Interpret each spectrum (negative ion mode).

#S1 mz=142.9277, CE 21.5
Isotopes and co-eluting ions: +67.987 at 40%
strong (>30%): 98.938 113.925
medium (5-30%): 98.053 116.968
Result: Likely inorganic or metal-containing ion. Confidence 0.65. Retention time: 23.6 min.

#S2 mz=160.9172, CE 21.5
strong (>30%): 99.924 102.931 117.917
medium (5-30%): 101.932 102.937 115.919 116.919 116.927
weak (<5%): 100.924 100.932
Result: Likely inorganic or metal-containing ion. Confidence 0.80. The spectrum may be mixed. Retention time: 23.7 min.

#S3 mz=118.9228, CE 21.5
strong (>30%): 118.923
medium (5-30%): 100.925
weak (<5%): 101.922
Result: Likely inorganic or metal-containing ion. This scan alone may not settle the call. Confidence 0.78. The spectrum may be mixed. Retention time: 23.7 min.

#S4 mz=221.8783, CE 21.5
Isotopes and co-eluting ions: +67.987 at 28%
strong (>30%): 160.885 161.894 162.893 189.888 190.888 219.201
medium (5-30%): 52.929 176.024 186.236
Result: Likely inorganic or metal-containing ion. Confidence 0.80. Retention time: 23.7 min.

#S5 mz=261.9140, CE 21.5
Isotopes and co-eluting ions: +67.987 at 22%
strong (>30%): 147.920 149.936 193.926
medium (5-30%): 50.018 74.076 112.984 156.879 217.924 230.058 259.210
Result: Likely inorganic or metal-containing ion. Confidence 0.80. Retention time: 23.6 min.

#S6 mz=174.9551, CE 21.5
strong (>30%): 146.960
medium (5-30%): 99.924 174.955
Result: Likely inorganic or metal-containing ion. This scan alone may not settle the call. Confidence 0.78. Retention time: 23.6 min.

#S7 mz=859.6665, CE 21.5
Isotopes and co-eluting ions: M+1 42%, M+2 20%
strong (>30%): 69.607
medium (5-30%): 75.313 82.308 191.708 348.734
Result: Ion formula probably C52H91O9-. This scan alone may not settle the call. Some main peaks are unassigned, so the spectrum may be mixed. Retention time: 23.7 min.

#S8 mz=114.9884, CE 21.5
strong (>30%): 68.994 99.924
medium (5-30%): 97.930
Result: Likely inorganic or metal-containing ion. This scan alone may not settle the call. Confidence 0.78. The spectrum may be mixed. Retention time: 23.7 min.

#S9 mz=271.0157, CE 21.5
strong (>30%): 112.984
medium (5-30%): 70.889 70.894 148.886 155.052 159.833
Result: Likely inorganic or metal-containing ion. Confidence 0.80. Retention time: 23.7 min.

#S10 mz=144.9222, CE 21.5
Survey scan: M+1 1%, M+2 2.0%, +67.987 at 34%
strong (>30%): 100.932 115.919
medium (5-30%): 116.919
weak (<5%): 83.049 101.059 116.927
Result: Likely inorganic or metal-containing ion. Confidence 0.80. Retention time: 23.7 min.

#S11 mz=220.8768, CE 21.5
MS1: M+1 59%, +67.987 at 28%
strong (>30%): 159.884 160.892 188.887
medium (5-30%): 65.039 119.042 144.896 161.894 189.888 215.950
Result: Likely inorganic or metal-containing ion. Confidence 0.80. Retention time: 23.7 min.

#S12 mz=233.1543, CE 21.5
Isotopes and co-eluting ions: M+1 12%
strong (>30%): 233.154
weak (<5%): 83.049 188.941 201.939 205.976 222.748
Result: Likely inorganic or metal-containing ion. This scan alone may not settle the call. Confidence 0.78. Retention time: 23.7 min.

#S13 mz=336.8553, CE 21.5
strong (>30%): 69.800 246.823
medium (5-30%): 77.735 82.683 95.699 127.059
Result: Likely inorganic or metal-containing ion. This scan alone may not settle the call. Confidence 0.78. Retention time: 23.7 min.

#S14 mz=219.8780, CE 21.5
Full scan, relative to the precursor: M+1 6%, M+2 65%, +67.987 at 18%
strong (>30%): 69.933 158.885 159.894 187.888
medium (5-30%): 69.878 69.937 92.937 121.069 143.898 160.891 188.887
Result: Likely inorganic or metal-containing ion. Confidence 0.80. Retention time: 23.7 min.

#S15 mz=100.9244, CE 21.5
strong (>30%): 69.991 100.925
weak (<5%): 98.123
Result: Likely inorganic or metal-containing ion. This scan alone may not settle the call. Confidence 0.78. The spectrum may be mixed. Retention time: 23.6 min.

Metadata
Sample origin: Solanum lycopersicum
Mass spectrometer: Thermo Q Exactive Plus Orbitrap
Extract: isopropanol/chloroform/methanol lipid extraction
Strain: Moneymaker
Material: roots
Treatment: hypoxia (48 h waterlogging)
Method: C30 reversed phase, negative mode
This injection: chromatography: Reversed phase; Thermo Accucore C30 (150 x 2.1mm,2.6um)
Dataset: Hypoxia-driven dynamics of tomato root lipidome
